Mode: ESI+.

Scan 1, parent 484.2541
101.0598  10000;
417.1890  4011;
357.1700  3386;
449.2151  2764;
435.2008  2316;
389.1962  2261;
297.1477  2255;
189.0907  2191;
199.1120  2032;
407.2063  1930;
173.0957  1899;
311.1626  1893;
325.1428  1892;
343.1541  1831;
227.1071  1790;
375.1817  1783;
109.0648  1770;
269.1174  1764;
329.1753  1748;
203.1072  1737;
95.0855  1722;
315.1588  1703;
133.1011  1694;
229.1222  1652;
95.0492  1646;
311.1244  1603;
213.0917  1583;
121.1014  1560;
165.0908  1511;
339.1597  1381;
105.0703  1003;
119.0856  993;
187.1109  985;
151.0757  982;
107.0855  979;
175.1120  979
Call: Best ion formula, uncertain: C24H38NO9+. Observed at 8.8 min.
Peak formulas, by exact mass: 95.0492: C6H7O+; 95.0855: C7H11+; 101.0598: C5H9O2+; 105.0703: C8H9+; 107.0855: C8H11+; 109.0648: C7H9O+; 119.0856: C9H11+; 121.1014: C9H13+; 133.1011: C10H13+; 151.0757: C9H11O2+; 165.0908: C10H13O2+; 173.0957: C12H13O+; 175.1120: C12H15O+; 187.1109: C13H15O+; 189.0907: C12H13O2+; 199.1120: C14H15O+; 203.1072: C13H15O2+; 213.0917: C14H13O2+; 227.1071: C15H15O2+; 229.1222: C15H17O2+; 339.1597: C21H23O4+; 357.1700: C21H25O5+; 375.1817: C21H27O6+; 389.1962: C22H29O6+; 407.2063: C22H31O7+; 417.1890: C23H29O7+; 435.2008: C23H31O8+; 449.2151: C24H33O8+

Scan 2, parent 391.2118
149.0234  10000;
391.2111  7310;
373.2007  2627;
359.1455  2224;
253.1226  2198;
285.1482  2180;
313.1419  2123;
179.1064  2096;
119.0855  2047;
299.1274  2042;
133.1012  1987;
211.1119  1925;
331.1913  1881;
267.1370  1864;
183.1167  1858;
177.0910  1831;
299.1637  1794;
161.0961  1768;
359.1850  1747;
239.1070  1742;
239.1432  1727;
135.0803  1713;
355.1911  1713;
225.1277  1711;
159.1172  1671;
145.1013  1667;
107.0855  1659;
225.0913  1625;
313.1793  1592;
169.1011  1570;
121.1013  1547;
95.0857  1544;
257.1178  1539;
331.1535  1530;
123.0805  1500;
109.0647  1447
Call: Likely formula C22H30O6 ([M+H]+, ion C22H31O6+). Observed at 8.8 min.
Possible structures for C22H30O6 [M+H]+ (probability): Neoquassin, COC1=CC(C)C2CC3OC(O)CC4C(C)=C(OC)C(=O)C(C2(C)C1=O)C34C: 0.45; COC1=CCC2CC3OC(OC)CC4C(C)=C(OC)C(=O)C(C2(C)C1=O)C34C: 0.07; Picrasin D, COC1=CC(C)C2CC3OC(=O)CC4C(C)C5OCOC5C(C2(C)C1=O)C34C: 0.03; not listed: 0.45
Peak formulas, by exact mass: 95.0857: C7H11+; 107.0855: C8H11+; 109.0647: C7H9O+; 119.0855: C9H11+; 121.1013: C9H13+; 123.0805: C8H11O+; 133.1012: C10H13+; 135.0803: C9H11O+; 145.1013: C11H13+; 149.0234: C8H5O3+; 159.1172: C12H15+; 161.0961: C11H13O+; 169.1011: C13H13+; 177.0910: C11H13O2+; 179.1064: C11H15O2+; 183.1167: C14H15+; 211.1119: C15H15O+; 225.1277: C16H17O+; 239.1432: C17H19O+; 257.1178: C16H17O3+; 285.1482: C18H21O3+; 299.1637: C19H23O3+; 313.1419: C19H21O4+; 313.1793: C20H25O3+; 331.1535: C19H23O5+; 331.1913: C20H27O4+; 355.1911: C22H27O4+; 359.1850: C21H27O5+; 373.2007: C22H29O5+; 391.2111: precursor

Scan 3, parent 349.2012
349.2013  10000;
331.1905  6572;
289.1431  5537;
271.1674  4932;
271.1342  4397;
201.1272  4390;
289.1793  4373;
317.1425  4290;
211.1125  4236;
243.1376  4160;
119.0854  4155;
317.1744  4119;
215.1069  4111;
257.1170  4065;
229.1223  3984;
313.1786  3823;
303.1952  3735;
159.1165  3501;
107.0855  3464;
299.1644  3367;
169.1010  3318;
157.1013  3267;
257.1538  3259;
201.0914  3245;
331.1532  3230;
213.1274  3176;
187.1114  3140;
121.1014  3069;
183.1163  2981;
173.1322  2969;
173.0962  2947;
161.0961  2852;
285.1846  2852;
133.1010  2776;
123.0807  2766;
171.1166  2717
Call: Likely formula C20H28O5 ([M+H]+, ion C20H29O5+). Observed at 8.8 min.
Peak formulas, by exact mass: 107.0855: C8H11+; 119.0854: C9H11+; 121.1014: C9H13+; 123.0807: C8H11O+; 133.1010: C10H13+; 157.1013: C12H13+; 159.1165: C12H15+; 161.0961: C11H13O+; 169.1010: C13H13+; 171.1166: C13H15+; 173.0962: C12H13O+; 173.1322: C13H17+; 183.1163: C14H15+; 187.1114: C13H15O+; 201.0914: C13H13O2+; 201.1272: C14H17O+; 213.1274: C15H17O+; 215.1069: C14H15O2+; 229.1223: C15H17O2+; 243.1376: C16H19O2+; 257.1538: C17H21O2+; 271.1342: C17H19O3+; 285.1846: C19H25O2+; 289.1431: C17H21O4+; 289.1793: C18H25O3+; 299.1644: C19H23O3+; 303.1952: C19H27O3+; 313.1786: C20H25O3+; 317.1744: C19H25O4+; 331.1905: C20H27O4+; 349.2013: precursor

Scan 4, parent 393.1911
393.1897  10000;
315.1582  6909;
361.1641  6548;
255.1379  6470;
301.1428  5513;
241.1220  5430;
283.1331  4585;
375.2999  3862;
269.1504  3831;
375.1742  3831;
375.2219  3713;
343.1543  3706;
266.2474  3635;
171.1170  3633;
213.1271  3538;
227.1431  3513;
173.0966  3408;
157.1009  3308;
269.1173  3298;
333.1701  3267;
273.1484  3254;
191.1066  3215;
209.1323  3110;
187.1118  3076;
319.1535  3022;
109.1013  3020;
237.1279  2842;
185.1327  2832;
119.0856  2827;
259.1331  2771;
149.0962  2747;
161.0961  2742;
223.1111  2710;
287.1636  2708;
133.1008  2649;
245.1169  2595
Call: Likely formula C21H28O7 ([M+H]+, ion C21H29O7+). Observed at 8.9 min.
Peak formulas, by exact mass: 109.1013: C8H13+; 119.0856: C9H11+; 133.1008: C10H13+; 149.0962: C10H13O+; 157.1009: C12H13+; 161.0961: C11H13O+; 171.1170: C13H15+; 173.0966: C12H13O+; 185.1327: C14H17+; 187.1118: C13H15O+; 191.1066: C12H15O2+; 209.1323: C16H17+; 213.1271: C15H17O+; 227.1431: C16H19O+; 241.1220: C16H17O2+; 245.1169: C15H17O3+; 255.1379: C17H19O2+; 259.1331: C16H19O3+; 273.1484: C17H21O3+; 283.1331: C18H19O3+; 287.1636: C18H23O3+; 301.1428: C18H21O4+; 315.1582: C19H23O4+; 319.1535: C18H23O5+; 333.1701: C19H25O5+; 343.1543: C20H23O5+; 361.1641: C20H25O6+; 393.1897: precursor

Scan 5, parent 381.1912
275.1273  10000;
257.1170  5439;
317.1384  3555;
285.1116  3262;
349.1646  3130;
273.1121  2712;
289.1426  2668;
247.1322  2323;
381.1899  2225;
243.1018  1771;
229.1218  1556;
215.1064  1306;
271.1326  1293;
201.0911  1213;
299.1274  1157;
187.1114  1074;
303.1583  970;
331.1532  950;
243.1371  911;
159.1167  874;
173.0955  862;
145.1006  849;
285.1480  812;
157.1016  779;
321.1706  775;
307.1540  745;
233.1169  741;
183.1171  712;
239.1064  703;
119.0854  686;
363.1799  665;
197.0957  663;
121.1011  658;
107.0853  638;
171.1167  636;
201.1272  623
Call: Likely formula C20H28O7 ([M+H]+, ion C20H29O7+). Observed at 8.9 min.
Peak formulas, by exact mass: 107.0853: C8H11+; 119.0854: C9H11+; 121.1011: C9H13+; 145.1006: C11H13+; 157.1016: C12H13+; 159.1167: C12H15+; 171.1167: C13H15+; 173.0955: C12H13O+; 183.1171: C14H15+; 187.1114: C13H15O+; 197.0957: C14H13O+; 201.0911: C13H13O2+; 201.1272: C14H17O+; 215.1064: C14H15O2+; 229.1218: C15H17O2+; 233.1169: C14H17O3+; 243.1371: C16H19O2+; 247.1322: C15H19O3+; 271.1326: C17H19O3+; 275.1273: C16H19O4+; 285.1116: C17H17O4+; 285.1480: C18H21O3+; 289.1426: C17H21O4+; 299.1274: C18H19O4+; 303.1583: C18H23O4+; 307.1540: C17H23O5+; 317.1384: C18H21O5+; 321.1706: C18H25O5+; 331.1532: C19H23O5+; 349.1646: C19H25O6+; 363.1799: C20H27O6+; 381.1899: precursor

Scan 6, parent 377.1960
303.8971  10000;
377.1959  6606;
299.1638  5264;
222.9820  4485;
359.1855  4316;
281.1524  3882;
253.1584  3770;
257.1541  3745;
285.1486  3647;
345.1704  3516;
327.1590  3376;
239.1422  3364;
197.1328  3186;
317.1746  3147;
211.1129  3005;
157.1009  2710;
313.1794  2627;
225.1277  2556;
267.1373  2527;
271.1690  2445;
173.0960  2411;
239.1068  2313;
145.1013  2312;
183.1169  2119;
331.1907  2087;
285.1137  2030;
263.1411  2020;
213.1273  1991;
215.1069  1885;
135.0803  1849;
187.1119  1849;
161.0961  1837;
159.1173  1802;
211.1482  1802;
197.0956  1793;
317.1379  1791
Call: Likely formula C21H28O6 ([M+H]+, ion C21H29O6+). Observed at 8.9 min.
Peak formulas, by exact mass: 135.0803: C9H11O+; 145.1013: C11H13+; 157.1009: C12H13+; 159.1173: C12H15+; 161.0961: C11H13O+; 173.0960: C12H13O+; 183.1169: C14H15+; 187.1119: C13H15O+; 197.0956: C14H13O+; 197.1328: C15H17+; 211.1482: C16H19+; 213.1273: C15H17O+; 215.1069: C14H15O2+; 225.1277: C16H17O+; 239.1422: C17H19O+; 253.1584: C18H21O+; 257.1541: C17H21O2+; 267.1373: C18H19O2+; 271.1690: C18H23O2+; 281.1524: C19H21O2+; 285.1486: C18H21O3+; 299.1638: C19H23O3+; 313.1794: C20H25O3+; 317.1379: C18H21O5+; 317.1746: C19H25O4+; 327.1590: C20H23O4+; 331.1907: C20H27O4+; 345.1704: C20H25O5+; 359.1855: C21H27O5+; 377.1959: precursor

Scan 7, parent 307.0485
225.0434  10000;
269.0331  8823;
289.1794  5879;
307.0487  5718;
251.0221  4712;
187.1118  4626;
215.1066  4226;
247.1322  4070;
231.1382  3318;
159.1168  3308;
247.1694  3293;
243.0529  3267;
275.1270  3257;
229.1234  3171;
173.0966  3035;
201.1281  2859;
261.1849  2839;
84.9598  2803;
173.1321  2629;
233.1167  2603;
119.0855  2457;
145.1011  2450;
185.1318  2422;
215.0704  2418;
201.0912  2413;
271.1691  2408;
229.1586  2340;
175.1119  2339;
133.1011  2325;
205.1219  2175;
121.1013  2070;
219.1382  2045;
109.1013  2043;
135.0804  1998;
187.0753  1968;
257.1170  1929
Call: Reads as metal adduct ion. A better scan would help confirm this. Observed at 9.0 min.

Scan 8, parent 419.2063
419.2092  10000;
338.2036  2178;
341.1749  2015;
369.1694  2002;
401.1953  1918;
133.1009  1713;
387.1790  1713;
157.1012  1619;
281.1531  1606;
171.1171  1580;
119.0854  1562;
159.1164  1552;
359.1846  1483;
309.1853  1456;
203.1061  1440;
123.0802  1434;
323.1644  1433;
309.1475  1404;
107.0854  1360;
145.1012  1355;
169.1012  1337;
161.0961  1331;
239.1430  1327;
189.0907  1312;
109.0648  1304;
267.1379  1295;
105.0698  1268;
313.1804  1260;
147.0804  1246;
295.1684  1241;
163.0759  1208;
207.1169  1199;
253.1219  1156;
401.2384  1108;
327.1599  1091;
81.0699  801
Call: Likely formula C23H30O7 ([M+H]+, ion C23H31O7+). Observed at 9.0 min.
Peak formulas, by exact mass: 81.0699: C6H9+; 105.0698: C8H9+; 107.0854: C8H11+; 109.0648: C7H9O+; 119.0854: C9H11+; 123.0802: C8H11O+; 133.1009: C10H13+; 145.1012: C11H13+; 147.0804: C10H11O+; 157.1012: C12H13+; 159.1164: C12H15+; 161.0961: C11H13O+; 163.0759: C10H11O2+; 169.1012: C13H13+; 171.1171: C13H15+; 189.0907: C12H13O2+; 203.1061: C13H15O2+; 207.1169: C16H15+; 239.1430: C17H19O+; 253.1219: C17H17O2+; 267.1379: C18H19O2+; 281.1531: C19H21O2+; 295.1684: C20H23O2+; 309.1475: C20H21O3+; 309.1853: C21H25O2+; 313.1804: C20H25O3+; 323.1644: C21H23O3+; 327.1599: C20H23O4+; 341.1749: C21H25O4+; 359.1846: C21H27O5+; 369.1694: C22H25O5+; 387.1790: C22H27O6+; 401.1953: C23H29O6+; 419.2092: precursor

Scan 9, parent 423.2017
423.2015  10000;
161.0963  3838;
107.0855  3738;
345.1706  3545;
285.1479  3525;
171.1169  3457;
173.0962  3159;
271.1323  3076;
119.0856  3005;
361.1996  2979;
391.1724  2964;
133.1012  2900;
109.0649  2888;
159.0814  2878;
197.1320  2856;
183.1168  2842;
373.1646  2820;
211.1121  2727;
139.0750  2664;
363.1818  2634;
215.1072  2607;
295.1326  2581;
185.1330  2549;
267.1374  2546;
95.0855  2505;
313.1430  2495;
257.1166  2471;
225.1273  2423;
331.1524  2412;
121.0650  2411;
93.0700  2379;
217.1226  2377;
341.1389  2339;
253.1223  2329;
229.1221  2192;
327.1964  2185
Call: Likely formula C22H30O8 ([M+H]+, ion C22H31O8+). Observed at 9.0 min.
Peak formulas, by exact mass: 93.0700: C7H9+; 95.0855: C7H11+; 107.0855: C8H11+; 109.0649: C7H9O+; 119.0856: C9H11+; 121.0650: C8H9O+; 133.1012: C10H13+; 139.0750: C8H11O2+; 159.0814: C11H11O+; 161.0963: C11H13O+; 171.1169: C13H15+; 173.0962: C12H13O+; 183.1168: C14H15+; 185.1330: C14H17+; 197.1320: C15H17+; 211.1121: C15H15O+; 215.1072: C14H15O2+; 217.1226: C14H17O2+; 225.1273: C16H17O+; 229.1221: C15H17O2+; 257.1166: C16H17O3+; 271.1323: C17H19O3+; 285.1479: C18H21O3+; 295.1326: C19H19O3+; 313.1430: C19H21O4+; 327.1964: C21H27O3+; 331.1524: C19H23O5+; 341.1389: C20H21O5+; 345.1706: C20H25O5+; 361.1996: C21H29O5+; 363.1818: C20H27O6+; 373.1646: C21H25O6+; 423.2015: precursor

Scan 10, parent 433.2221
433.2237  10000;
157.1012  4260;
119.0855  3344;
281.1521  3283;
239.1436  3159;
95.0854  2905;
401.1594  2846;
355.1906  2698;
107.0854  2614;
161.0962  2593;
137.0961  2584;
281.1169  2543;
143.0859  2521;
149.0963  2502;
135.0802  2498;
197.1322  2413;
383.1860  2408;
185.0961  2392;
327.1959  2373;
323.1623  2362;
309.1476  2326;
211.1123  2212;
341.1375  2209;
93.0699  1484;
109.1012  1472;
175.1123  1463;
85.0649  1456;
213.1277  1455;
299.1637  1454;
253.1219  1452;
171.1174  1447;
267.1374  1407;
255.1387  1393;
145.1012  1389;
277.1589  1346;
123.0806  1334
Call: Best ion formula, uncertain: C24H33O7+. Observed at 9.1 min.
Peak formulas, by exact mass: 85.0649: C5H9O+; 93.0699: C7H9+; 95.0854: C7H11+; 107.0854: C8H11+; 109.1012: C8H13+; 119.0855: C9H11+; 123.0806: C8H11O+; 135.0802: C9H11O+; 137.0961: C9H13O+; 143.0859: C11H11+; 145.1012: C11H13+; 149.0963: C10H13O+; 157.1012: C12H13+; 161.0962: C11H13O+; 171.1174: C13H15+; 175.1123: C12H15O+; 185.0961: C13H13O+; 197.1322: C15H17+; 211.1123: C15H15O+; 213.1277: C15H17O+; 239.1436: C17H19O+; 253.1219: C17H17O2+; 255.1387: C17H19O2+; 267.1374: C18H19O2+; 281.1521: C19H21O2+; 299.1637: C19H23O3+; 323.1623: C21H23O3+; 327.1959: C21H27O3+; 355.1906: C22H27O4+; 383.1860: C23H27O5+; 433.2237: precursor

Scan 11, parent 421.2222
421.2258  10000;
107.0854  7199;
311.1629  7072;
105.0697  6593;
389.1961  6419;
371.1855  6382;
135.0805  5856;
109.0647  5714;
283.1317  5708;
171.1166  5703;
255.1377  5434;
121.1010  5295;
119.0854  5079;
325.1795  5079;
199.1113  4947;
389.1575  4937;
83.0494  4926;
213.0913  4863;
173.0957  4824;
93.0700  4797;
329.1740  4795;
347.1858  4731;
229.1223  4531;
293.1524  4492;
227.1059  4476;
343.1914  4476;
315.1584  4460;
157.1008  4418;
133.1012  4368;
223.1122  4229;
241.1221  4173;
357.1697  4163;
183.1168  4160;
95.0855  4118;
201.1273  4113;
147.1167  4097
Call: Best ion formula, uncertain: C23H33O7+. Observed at 9.1 min.
Possible structures for C23H32O7 [M+H]+ (probability): CCOC12CC3C(CCC4C5(C(=O)OC)CCCC34C(O)OC5)C(C)C1=CC(=O)O2: 0.14; C=C1C2=CC(=O)OC2(OC)CC2C1C(O)CC1(O)C(C)(C)CCC(OC(C)=O)C21C: 0.04; not listed: 0.82
Peak formulas, by exact mass: 83.0494: C5H7O+; 93.0700: C7H9+; 95.0855: C7H11+; 105.0697: C8H9+; 107.0854: C8H11+; 109.0647: C7H9O+; 119.0854: C9H11+; 121.1010: C9H13+; 133.1012: C10H13+; 135.0805: C9H11O+; 147.1167: C11H15+; 157.1008: C12H13+; 171.1166: C13H15+; 173.0957: C12H13O+; 183.1168: C14H15+; 199.1113: C14H15O+; 201.1273: C14H17O+; 213.0913: C14H13O2+; 223.1122: C16H15O+; 227.1059: C15H15O2+; 229.1223: C15H17O2+; 241.1221: C16H17O2+; 255.1377: C17H19O2+; 293.1524: C20H21O2+; 311.1629: C20H23O3+; 315.1584: C19H23O4+; 325.1795: C21H25O3+; 329.1740: C20H25O4+; 343.1914: C21H27O4+; 347.1858: C20H27O5+; 357.1697: C21H25O5+; 371.1855: C22H27O5+; 389.1961: C22H29O6+; 421.2258: precursor

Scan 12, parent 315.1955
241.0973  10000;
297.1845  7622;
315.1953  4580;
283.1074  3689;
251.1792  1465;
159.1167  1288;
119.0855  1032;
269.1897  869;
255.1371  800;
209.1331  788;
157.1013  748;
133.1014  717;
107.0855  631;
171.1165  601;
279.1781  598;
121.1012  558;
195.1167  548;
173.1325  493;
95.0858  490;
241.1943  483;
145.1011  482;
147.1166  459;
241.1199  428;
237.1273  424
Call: Composition C20H27O3+; not identified further. Observed at 9.1 min.

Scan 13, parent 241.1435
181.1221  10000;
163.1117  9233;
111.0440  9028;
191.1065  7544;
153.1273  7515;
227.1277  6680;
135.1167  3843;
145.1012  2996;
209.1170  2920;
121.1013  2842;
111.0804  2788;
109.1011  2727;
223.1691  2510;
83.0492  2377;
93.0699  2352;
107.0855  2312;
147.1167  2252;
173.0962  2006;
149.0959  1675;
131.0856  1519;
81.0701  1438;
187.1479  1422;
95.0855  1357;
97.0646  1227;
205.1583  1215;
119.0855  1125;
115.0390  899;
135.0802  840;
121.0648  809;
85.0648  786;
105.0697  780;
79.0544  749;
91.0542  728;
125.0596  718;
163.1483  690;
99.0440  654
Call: Likely formula C13H20O4 ([M+H]+, ion C13H21O4+). Observed at 9.1 min.
Possible structures for C13H20O4 [M+H]+ (probability): methyl 7-(3-hydroxy-5-oxocyclopenten-1-yl)heptanoate, COC(=O)CCCCCCC1=CC(O)CC1=O: 0.09; methyl 7-(2,5-dioxocyclopentyl)heptanoate, COC(=O)CCCCCCC1C(=O)CCC1=O: 0.09; methyl 7-(2-methyl-5-oxo-2H-furan-4-yl)heptanoate, COC(=O)CCCCCCC1=CC(C)OC1=O: 0.04; methyl 7-(4-hydroxy-5-oxocyclopenten-1-yl)heptanoate, COC(=O)CCCCCCC1=CCC(O)C1=O: 0.04; not listed: 0.74
Peak formulas, by exact mass: 79.0544: C6H7+; 81.0701: C6H9+; 83.0492: C5H7O+; 85.0648: C5H9O+; 91.0542: C7H7+; 93.0699: C7H9+; 95.0855: C7H11+; 97.0646: C6H9O+; 99.0440: C5H7O2+; 105.0697: C8H9+; 107.0855: C8H11+; 109.1011: C8H13+; 111.0440: C6H7O2+; 111.0804: C7H11O+; 115.0390: C5H7O3+; 119.0855: C9H11+; 121.0648: C8H9O+; 121.1013: C9H13+; 125.0596: C7H9O2+; 131.0856: C10H11+; 135.0802: C9H11O+; 135.1167: C10H15+; 145.1012: C11H13+; 147.1167: C11H15+; 149.0959: C10H13O+; 153.1273: C10H17O+; 163.1117: C11H15O+; 163.1483: C12H19+; 173.0962: C12H13O+; 181.1221: C11H17O2+; 191.1065: C12H15O2+; 209.1170: C12H17O3+; 227.1277: C12H19O4+

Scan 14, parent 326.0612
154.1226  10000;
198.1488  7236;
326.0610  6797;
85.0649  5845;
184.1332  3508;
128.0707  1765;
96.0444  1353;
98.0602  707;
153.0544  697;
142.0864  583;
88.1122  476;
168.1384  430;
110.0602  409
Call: Small ions: 128.0707 C6H10NO2+, 98.0602 C5H8NO+, 85.0649 C5H9O+. No formula scored well. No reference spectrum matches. Observed at 9.2 min.

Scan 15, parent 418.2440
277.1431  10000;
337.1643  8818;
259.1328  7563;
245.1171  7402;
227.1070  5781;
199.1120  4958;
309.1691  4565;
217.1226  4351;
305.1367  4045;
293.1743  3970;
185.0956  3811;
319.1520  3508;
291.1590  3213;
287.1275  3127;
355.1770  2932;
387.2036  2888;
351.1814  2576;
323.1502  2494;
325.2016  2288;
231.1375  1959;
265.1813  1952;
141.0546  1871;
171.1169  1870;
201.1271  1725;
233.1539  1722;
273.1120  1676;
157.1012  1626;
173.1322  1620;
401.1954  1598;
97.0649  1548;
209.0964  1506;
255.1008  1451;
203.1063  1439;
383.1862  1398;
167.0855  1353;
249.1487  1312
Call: Likely formula C20H32O8 ([M+NH4]+, ion C20H36NO8+). Observed at 9.2 min.
Peak formulas, by exact mass: 97.0649: C6H9O+; 141.0546: C7H9O3+; 157.1012: C12H13+; 167.0855: C13H11+; 171.1169: C13H15+; 173.1322: C13H17+; 185.0956: C13H13O+; 199.1120: C14H15O+; 201.1271: C14H17O+; 203.1063: C13H15O2+; 209.0964: C15H13O+; 217.1226: C14H17O2+; 227.1070: C15H15O2+; 265.1813: C19H23N+•; 287.1275: C17H19O4+; 291.1590: C17H23O4+; 293.1743: C17H25O4+; 305.1367: C17H21O5+; 309.1691: C17H25O5+; 319.1520: C18H23O5+; 323.1502: C17H23O6+; 325.2016: C18H29O5+; 337.1643: C18H25O6+; 351.1814: C19H27O6+; 355.1770: C18H27O7+

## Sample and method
Source given for the study: environmental samples
Mass spectrometer: Q Exactive
Method: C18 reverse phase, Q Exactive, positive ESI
Extract: solid phase extraction (PPL), methanol
Material: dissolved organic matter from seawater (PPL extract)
Data set: Lab ETNP 2017 and 2018
